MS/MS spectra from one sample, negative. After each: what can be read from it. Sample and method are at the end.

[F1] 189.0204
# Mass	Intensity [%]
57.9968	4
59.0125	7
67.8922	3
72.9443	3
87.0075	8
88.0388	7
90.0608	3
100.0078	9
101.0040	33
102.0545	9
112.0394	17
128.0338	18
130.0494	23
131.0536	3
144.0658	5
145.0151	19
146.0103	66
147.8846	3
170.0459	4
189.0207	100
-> Unknown. Elutes at 139 s. Energy setting: 30.

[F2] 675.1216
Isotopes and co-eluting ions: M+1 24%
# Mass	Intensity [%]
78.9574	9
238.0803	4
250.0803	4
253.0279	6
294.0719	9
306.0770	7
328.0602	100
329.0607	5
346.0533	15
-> No confident match or formula. Elutes at 97 s. Energy setting: 30.

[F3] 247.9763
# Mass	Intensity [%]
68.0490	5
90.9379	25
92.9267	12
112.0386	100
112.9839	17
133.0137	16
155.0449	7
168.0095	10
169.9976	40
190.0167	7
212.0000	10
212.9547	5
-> Losses from the precursor: HPO3 to 168.0095. Elutes at 90 s. Energy setting: 30.

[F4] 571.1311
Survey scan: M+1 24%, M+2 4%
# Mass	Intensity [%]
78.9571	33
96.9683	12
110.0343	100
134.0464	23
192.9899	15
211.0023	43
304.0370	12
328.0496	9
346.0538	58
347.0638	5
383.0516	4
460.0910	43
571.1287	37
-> Likely formula C19H25N8O11P ([M-H]-, ion C19H24N8O11P-). Likely class: Pyrimidine nucleotides. Confidence 0.99. Elutes at 213 s. Energy setting: 30.
Peaks:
96.9683 H2O4P-
110.0343 C4H4N3O-
134.0464 C5H4N5-
347.0638 C13H12N6O4P-
571.1287 precursor
Possible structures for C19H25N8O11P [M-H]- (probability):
CpA, Nc1ccn(C2OC(CO)C(OP(=O)(O)OCC3OC(n4cnc5c(N)ncnc54)C(O)C3O)C2O)c(=O)n1 0.18
Nc1ccn(C2OC(COP(=O)(O)OC3C(CO)OC(n4cnc5c(N)ncnc54)C3O)C(O)C2O)c(=O)n1 0.08
Nc1ccn(C2OC(CO)C(O)C2OP(=O)(O)OCC2OC(n3cnc4c(N)ncnc43)C(O)C2O)c(=O)n1 0.08
Nc1ccn(C2OC(COP(=O)(O)OC3C(O)C(CO)OC3n3cnc4c(N)ncnc43)C(O)C2O)c(=O)n1 0.04
something else 0.62

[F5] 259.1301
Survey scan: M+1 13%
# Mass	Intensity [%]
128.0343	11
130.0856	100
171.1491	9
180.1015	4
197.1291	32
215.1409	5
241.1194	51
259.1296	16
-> Likely formula C11H20N2O5 ([M-H]-, ion C11H19N2O5-). This spectrum alone may not be enough to confirm it. Confidence 0.70. Elutes at 269 s. Energy setting: 30.
Peaks:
128.0343 C5H6NO3- loss of C6H13NO2
130.0856 C6H12NO2- loss of C5H7NO3
171.1491 C9H19N2O- loss of C2O4
180.1015 C10H14NO2- loss of CH5NO3
259.1296 precursor
Possible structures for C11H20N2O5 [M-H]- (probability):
gamma-Glutamylleucine, CC(C)CC(NC(=O)CCC(N)C(=O)O)C(=O)O 0.12
gamma-Glu-Ile, CCC(C)C(NC(=O)CCC(N)C(=O)O)C(=O)O 0.09
something else 0.79

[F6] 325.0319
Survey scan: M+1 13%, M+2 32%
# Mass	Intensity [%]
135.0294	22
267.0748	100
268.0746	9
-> Composition C10H11ClN4NaO5-; not identified further. This ion alone may not settle the call. Elutes at 180 s. Energy setting: 30.

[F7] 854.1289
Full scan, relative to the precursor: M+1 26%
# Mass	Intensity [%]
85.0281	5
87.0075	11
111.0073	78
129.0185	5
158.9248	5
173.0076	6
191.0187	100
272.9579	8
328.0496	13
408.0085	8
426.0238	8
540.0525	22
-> Unassigned. Elutes at 105 s. Energy setting: 30.

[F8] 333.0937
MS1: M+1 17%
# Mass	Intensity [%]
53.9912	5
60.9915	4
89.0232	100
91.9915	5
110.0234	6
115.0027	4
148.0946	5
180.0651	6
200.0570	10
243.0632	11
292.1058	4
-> Tentative composition C12H17N2O9-. Confidence 0.60. Elutes at 129 s. Energy setting: 30.
Peaks:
89.0232 C3H5O3-
110.0234 C5H4NO2-
115.0027 C4H3O4-
180.0651 C9H10NO3- loss of C3H7NO6

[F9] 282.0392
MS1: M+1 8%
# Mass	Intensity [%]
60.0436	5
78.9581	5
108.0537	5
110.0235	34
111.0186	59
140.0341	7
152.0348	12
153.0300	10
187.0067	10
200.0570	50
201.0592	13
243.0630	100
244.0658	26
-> Unassigned. Elutes at 128 s. Energy setting: 30.

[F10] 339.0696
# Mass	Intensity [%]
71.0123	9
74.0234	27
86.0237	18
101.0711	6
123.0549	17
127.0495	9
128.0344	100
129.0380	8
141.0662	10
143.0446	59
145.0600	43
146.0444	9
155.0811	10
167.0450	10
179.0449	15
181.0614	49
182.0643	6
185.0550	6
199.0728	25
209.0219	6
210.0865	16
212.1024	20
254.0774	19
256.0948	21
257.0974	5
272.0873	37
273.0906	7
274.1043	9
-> Tentative composition C10H16N3O8S-. The selected precursor is its M+1 isotope peak. Confidence 0.64. Elutes at 102 s. Energy setting: 30.

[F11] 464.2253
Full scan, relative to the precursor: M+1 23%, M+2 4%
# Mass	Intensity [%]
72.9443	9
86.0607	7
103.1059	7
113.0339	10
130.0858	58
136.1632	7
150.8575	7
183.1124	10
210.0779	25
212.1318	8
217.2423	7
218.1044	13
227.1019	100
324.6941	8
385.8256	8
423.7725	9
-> No confident match or formula. Elutes at 274 s. Energy setting: 30.

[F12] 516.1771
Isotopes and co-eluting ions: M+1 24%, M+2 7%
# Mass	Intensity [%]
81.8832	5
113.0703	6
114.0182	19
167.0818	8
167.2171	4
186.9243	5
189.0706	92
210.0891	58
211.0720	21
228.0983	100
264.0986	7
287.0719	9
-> Likely formula C20H31N5O9S ([M-H]-, ion C20H30N5O9S-). Confidence 0.80. Elutes at 348 s. Energy setting: 30.
Peaks:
113.0703 C5H9N2O-
114.0182 C4H4NO3-
167.0818 C8H11N2O2-
228.0983 C11H16O5-•
287.0719 C16H15O3S-
Possible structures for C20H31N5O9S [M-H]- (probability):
CSCCC(NC(C)=O)C(=O)NC(CC(=O)O)C(=O)N1CCCC1C(=O)NC(CC(N)=O)C(=O)O (in silico) 0.14
something else 0.86

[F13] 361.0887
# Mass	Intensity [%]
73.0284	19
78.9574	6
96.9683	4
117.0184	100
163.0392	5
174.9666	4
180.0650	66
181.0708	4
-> Tentative formulas, best first: C13H17N2O10- (68% of fragment height). If right, neutral C13H18N2O10, [M-H]-. Assuming C13H17N2O10-: fragments: 180.0650 C9H10NO3-, 163.0392 C9H7O3-, 117.0184 C4H5O4-, 73.0284 C3H5O2-. Elutes at 131 s. Energy setting: 30.

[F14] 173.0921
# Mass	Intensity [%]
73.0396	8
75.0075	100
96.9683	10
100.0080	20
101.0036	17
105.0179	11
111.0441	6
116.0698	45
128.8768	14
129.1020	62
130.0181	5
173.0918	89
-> Tentatively Gly-Val, CC(C)C(NC(=O)CN)C(=O)O or a related isomer (C7H14N2O3, [M-H]-). Likely class: Carboxylic acids and derivatives. Confidence 0.54. Elutes at 138 s. Energy setting: 30.
Peaks:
73.0396 C2H5N2O- loss of C5H8O2
75.0075 C2H3O3- loss of C5H10N2
111.0441 C6H7O2- loss of CH6N2O
116.0698 C5H10NO2- loss of C2H3NO
129.1020 C6H13N2O- loss of CO2
173.0918 precursor
Possible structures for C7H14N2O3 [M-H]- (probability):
Gly-Val, CC(C)C(NC(=O)CN)C(=O)O 0.22
Glycylnorvaline, CCCC(NC(=O)CN)C(=O)O 0.07
something else 0.71

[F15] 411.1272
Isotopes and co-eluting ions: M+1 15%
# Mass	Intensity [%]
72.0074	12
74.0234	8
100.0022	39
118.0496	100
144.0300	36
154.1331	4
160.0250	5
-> [M-H]- of C15H20N6O8, probably N6-Threonylcarbamoyladenosine, CC(O)C(NC(=O)Nc1ncnc2c1ncn2C1OC(CO)C(O)C1O)C(=O)O. Likely class: Purine nucleosides. Confidence 0.86. Elutes at 375 s. Energy setting: 30.
Peaks:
74.0234 C2H4NO2- glycinate
118.0496 C4H8NO3- (*NC(C(=O)O)C(C)O)
Possible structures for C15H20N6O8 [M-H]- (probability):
N6-Threonylcarbamoyladenosine, CC(O)C(NC(=O)Nc1ncnc2c1ncn2C1OC(CO)C(O)C1O)C(=O)O 0.86
something else 0.14

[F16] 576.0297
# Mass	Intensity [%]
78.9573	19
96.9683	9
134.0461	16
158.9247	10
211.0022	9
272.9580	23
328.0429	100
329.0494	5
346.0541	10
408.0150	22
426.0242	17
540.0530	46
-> Likely formula C15H22ClN5O13P2 ([M-H]-, ion C15H21ClN5O13P2-). Confidence 0.71. Elutes at 104 s. Energy setting: 30.
Peaks:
134.0461 C5H4N5-
158.9247 CHClO5P-
Possible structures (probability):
Nc1ncnc2c1ncn2C1OC(COP(=O)(O)OP(=O)(O)OCC2OC(O)C(Cl)C2O)C(O)C1O as [M-H]- 0.13
Nc1ncnc2c1ncn2C1OC(COP(=O)(O)OP(=O)([O-])OCC2[O+]=CC(O)C2O)C(O)C1O as [M+Cl]- 0.04
Nc1ncnc2c1ncn2C1OC2COP(=O)(O)OP(=O)(O)OCC3OC(OC1C2O)C(O)C3O as [M+Cl]- 0.03
something else 0.80

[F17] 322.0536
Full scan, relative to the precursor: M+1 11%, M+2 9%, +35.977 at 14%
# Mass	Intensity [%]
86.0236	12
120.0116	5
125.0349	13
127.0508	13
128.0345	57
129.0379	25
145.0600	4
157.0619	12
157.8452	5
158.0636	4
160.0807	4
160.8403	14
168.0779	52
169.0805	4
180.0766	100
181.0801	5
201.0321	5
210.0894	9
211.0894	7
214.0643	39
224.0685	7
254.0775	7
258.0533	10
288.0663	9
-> Tentative formulas, best first: C10H16N3O5S2- (69% of fragment height). If right, neutral C10H17N3O5S2, [M-H]-. Assuming C10H16N3O5S2-: assigned ions: 258.0533 C9H12N3O4S-, 224.0685 C6H14N3O4S-, 214.0643 C8H12N3O2S-, 201.0321 C7H9N2O3S-, 180.0766 C8H10N3O2-, 145.0600 C5H9N2O3-, 128.0345 C5H6NO3-, 127.0508 C5H7N2O2-, 125.0349 C5H5N2O2-, 120.0116 C3H6NO2S-, 86.0236 C3H4NO2-. Elutes at 175 s. Energy setting: 30.

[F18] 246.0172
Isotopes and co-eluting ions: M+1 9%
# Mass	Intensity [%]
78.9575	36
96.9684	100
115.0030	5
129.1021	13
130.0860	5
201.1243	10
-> Unassigned. Elutes at 136 s. Energy setting: 30.

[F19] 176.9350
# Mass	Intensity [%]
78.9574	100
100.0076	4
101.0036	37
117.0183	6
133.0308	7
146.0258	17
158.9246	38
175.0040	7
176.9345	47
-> Losses from the precursor: H3PO4 to 78.9574. Elutes at 135 s. Energy setting: 30.

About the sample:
Species: Homo sapiens
MS platform: Agilent 6545 QTOF
This injection: genotype: KDM2B knockdown (shKDM2B); extract: 80% methanol; material: breast cancer cells; strain: MDA-MB-231; chromatography: Reversed phase; Agilent InfityLab Poroshell 120 SB-C18 (100 x 2.1mm, 2.7um)
Project: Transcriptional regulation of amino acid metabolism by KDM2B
